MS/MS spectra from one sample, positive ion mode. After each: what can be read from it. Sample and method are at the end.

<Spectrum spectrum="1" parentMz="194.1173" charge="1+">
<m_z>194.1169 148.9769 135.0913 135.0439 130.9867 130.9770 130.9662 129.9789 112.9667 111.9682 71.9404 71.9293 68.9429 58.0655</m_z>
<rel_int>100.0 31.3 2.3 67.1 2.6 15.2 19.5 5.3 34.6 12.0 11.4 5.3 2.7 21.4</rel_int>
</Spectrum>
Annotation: Likely formula C11H16NO2 ([M]+, ion C11H16NO2+). tR 711 s.

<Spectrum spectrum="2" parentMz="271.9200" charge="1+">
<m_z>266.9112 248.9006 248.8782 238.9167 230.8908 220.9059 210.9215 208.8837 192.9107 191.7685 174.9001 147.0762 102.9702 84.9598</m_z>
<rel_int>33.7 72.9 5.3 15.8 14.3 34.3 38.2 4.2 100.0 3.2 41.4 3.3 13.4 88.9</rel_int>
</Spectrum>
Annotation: Reads as inorganic or metal-containing ion. Estimated probability 0.80. tR 729 s.

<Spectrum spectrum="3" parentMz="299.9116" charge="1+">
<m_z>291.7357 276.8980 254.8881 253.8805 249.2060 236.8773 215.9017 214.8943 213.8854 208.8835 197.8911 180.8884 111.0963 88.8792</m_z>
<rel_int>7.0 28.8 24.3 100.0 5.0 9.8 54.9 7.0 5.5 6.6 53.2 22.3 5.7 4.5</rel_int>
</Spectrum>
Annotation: Reads as inorganic or metal-containing ion. Estimated probability 0.80. tR 733 s.

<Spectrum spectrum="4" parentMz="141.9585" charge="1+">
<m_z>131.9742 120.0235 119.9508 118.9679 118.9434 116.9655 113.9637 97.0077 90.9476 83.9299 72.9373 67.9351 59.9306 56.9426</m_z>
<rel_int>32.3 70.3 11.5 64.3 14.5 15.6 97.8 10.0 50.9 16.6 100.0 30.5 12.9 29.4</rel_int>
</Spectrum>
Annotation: Reads as inorganic or metal-containing ion. Estimated probability 0.80. tR 740 s.

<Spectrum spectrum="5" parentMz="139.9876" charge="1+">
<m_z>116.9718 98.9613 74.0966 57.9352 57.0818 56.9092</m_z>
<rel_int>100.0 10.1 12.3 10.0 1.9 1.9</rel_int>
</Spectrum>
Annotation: Reads as inorganic or metal-containing ion. This scan alone may not settle the call. Estimated probability 0.78. tR 697 s.

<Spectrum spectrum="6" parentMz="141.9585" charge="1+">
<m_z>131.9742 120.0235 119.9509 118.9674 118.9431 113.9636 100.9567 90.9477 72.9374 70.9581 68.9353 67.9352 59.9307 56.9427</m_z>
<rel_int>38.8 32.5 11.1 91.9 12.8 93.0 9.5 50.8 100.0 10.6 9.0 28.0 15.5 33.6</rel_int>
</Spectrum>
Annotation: Reads as inorganic or metal-containing ion. Estimated probability 0.80. tR 729 s.

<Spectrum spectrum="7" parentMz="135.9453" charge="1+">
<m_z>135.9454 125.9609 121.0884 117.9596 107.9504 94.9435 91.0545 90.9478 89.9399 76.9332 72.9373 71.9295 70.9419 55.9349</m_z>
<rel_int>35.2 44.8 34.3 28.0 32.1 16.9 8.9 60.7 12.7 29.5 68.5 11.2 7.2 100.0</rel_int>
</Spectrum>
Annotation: Reads as inorganic or metal-containing ion. Estimated probability 0.80. tR 739 s.

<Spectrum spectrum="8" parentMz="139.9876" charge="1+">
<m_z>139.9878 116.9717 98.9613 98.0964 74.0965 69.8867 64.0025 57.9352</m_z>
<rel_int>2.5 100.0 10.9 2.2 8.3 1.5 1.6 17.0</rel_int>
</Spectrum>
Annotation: Reads as inorganic or metal-containing ion. This scan alone may not settle the call. Estimated probability 0.78. tR 677 s.

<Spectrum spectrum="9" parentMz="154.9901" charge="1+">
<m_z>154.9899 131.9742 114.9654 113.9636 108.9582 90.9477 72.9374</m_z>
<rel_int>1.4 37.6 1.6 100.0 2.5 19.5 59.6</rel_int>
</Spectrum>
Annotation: Reads as inorganic or metal-containing ion. Estimated probability 0.80. tR 738 s.

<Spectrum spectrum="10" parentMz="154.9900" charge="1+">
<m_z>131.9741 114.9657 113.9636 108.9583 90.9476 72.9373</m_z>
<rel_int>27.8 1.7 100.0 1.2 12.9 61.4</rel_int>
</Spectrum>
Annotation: Reads as inorganic or metal-containing ion. Estimated probability 0.80. tR 723 s.

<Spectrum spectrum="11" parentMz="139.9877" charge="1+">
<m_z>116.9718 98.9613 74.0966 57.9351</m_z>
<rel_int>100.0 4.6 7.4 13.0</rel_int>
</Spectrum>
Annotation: Reads as inorganic or metal-containing ion. Estimated probability 0.80. tR 687 s.

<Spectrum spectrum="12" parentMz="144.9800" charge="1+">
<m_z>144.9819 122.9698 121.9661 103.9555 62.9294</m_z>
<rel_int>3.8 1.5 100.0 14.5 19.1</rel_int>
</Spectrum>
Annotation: Reads as inorganic or metal-containing ion. This scan alone may not settle the call. Estimated probability 0.78. tR 687 s.

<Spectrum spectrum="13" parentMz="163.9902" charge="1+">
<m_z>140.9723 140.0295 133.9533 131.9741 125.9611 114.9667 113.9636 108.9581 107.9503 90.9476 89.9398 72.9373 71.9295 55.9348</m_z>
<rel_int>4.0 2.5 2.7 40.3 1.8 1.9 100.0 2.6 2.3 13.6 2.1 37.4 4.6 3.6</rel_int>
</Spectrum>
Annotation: Reads as inorganic or metal-containing ion. Estimated probability 0.80. tR 727 s.

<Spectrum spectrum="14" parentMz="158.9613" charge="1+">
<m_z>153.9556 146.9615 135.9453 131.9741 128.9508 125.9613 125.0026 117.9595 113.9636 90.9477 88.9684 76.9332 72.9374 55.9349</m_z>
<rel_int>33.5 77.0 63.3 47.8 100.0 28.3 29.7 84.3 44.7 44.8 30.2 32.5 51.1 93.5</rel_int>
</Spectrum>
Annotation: Reads as inorganic or metal-containing ion. Estimated probability 0.80. tR 736 s.

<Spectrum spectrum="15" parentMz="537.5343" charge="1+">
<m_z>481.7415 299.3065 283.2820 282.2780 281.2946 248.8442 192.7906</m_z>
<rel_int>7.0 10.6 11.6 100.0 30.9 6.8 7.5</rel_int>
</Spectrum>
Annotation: Tentatively N-[2-(hexadecanoylamino)ethyl]hexadecanamide, CCCCCCCCCCCCCCCC(=O)NCCNC(=O)CCCCCCCCCCCCCCC or a related isomer (C34H68N2O2, [M+H]+). Class: Fatty Acyls. Estimated probability 0.67. tR 676 s.
Candidates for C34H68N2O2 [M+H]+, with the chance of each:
- N-[2-(hexadecanoylamino)ethyl]hexadecanamide, CCCCCCCCCCCCCCCC(=O)NCCNC(=O)CCCCCCCCCCCCCCC (0.67)
- something else (0.33)
Peaks:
- 281.2946 C18H37N2+
- 282.2780 C18H36NO+
- 299.3065 C18H39N2O+

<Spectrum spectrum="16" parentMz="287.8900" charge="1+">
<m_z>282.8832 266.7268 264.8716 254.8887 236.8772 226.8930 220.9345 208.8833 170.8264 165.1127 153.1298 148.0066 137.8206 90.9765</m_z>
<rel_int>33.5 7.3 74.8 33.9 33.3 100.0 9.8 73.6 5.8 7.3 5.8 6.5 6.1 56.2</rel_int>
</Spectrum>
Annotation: Reads as inorganic or metal-containing ion. Estimated probability 0.80. tR 716 s.

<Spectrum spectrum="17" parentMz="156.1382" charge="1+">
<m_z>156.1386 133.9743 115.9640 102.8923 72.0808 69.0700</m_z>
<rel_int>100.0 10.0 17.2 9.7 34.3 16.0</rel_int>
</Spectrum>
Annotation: Likely formula C9H17NO ([M+H]+, ion C9H18NO+). Estimated probability 0.83. tR 650 s.
Candidates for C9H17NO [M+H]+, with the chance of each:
- 6-aminonon-1-en-4-one, C=CCC(=O)CC(N)CCC (0.05)
- 3,4-di(propan-2-yl)azetidin-2-one, CC(C)C1NC(=O)C1C(C)C (0.03)
- 4-methyl-1-(propan-2-ylamino)pent-3-en-2-one, CC(C)=CC(=O)CNC(C)C (0.03)
- something else (0.89)
Peaks:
- 69.0700 C5H9+ (C4H9NO lost)
- 72.0808 C4H10N+ (C5H8O lost)
- 156.1386 precursor

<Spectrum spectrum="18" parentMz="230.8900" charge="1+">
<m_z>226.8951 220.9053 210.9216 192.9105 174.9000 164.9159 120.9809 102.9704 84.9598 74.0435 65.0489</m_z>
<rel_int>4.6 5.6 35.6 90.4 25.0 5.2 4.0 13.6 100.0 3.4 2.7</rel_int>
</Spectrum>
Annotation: Reads as inorganic or metal-containing ion. Estimated probability 0.80. tR 733 s.

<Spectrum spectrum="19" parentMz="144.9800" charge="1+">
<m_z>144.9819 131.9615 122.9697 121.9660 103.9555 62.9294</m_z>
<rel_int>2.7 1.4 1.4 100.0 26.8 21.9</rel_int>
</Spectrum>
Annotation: Reads as inorganic or metal-containing ion. This scan alone may not settle the call. Estimated probability 0.78. tR 708 s.

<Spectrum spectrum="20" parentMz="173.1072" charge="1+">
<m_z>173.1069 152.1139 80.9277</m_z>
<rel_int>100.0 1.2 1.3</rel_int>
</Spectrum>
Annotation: Ion formula probably C11H13N2+. This scan alone may not settle the call. tR 672 s.

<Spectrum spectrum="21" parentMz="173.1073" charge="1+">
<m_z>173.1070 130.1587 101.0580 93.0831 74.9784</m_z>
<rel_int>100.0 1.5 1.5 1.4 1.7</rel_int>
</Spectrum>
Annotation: Ion formula C11H13N2+; adduct and structure open. This scan alone may not settle the call. tR 651 s.

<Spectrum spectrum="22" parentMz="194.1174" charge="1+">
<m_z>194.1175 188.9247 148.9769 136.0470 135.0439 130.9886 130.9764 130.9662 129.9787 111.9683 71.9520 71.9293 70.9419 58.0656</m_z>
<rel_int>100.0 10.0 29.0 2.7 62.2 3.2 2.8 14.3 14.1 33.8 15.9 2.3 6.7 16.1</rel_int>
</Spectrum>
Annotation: Likely formula C11H16NO2 ([M]+, ion C11H16NO2+). tR 732 s.

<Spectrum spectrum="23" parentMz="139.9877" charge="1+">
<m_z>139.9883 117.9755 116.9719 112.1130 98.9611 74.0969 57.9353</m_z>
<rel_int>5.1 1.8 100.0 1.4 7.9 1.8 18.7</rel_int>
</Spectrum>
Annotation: Reads as inorganic or metal-containing ion. Estimated probability 0.80. tR 656 s.

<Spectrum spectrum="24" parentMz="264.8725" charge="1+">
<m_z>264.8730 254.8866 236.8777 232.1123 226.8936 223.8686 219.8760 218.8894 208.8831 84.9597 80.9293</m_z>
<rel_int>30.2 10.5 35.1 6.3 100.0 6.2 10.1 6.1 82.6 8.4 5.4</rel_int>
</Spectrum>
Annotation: Reads as inorganic or metal-containing ion. Estimated probability 0.80. tR 732 s.

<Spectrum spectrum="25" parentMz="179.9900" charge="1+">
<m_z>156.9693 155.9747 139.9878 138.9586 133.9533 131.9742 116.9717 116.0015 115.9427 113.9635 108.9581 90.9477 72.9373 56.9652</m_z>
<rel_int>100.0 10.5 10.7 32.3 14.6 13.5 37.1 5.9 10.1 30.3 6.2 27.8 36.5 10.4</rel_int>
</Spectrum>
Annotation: Reads as inorganic or metal-containing ion. Estimated probability 0.80. tR 726 s.

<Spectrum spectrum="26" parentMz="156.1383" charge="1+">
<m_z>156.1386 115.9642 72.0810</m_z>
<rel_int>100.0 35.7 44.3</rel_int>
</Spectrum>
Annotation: Likely formula C9H17NO ([M+H]+, ion C9H18NO+). Estimated probability 0.81. tR 671 s.
Peaks:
- 72.0810 C4H10N+ (C5H8O lost)
- 156.1386 precursor

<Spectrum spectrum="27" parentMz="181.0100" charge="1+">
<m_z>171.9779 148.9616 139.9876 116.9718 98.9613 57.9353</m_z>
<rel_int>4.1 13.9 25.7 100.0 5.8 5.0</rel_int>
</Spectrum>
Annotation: Reads as inorganic or metal-containing ion. Estimated probability 0.80. tR 693 s.

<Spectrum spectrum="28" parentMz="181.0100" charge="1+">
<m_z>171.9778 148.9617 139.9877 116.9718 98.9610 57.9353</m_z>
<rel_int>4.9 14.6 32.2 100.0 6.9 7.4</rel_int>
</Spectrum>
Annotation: Reads as inorganic or metal-containing ion. Estimated probability 0.80. tR 681 s.

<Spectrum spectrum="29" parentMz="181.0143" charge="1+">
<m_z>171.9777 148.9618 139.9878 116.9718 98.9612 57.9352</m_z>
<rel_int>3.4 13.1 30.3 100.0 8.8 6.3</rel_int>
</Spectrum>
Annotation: Reads as inorganic or metal-containing ion. Estimated probability 0.80. tR 650 s.

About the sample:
Organism: Rattus
Mass spectrometer: Q Exactive
Preparation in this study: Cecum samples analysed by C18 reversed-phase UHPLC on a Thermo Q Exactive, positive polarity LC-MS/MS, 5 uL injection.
Material: cecum
Method: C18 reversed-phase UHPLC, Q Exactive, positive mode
Data set: SEED - Rat Cecum
Repository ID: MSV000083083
